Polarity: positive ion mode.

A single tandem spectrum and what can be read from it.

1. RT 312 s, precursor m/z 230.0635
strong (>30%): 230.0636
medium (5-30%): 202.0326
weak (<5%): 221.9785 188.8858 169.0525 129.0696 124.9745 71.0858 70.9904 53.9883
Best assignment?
C13H12NOS+; most likely C13H11NOS as [M+H]+. No structure assigned. Confidence 0.71.
Assigned peaks: m/z 129.0696 C10H9+; m/z 202.0326 C11H8NOS+; m/z 230.0636 C13H12NOS+ precursor
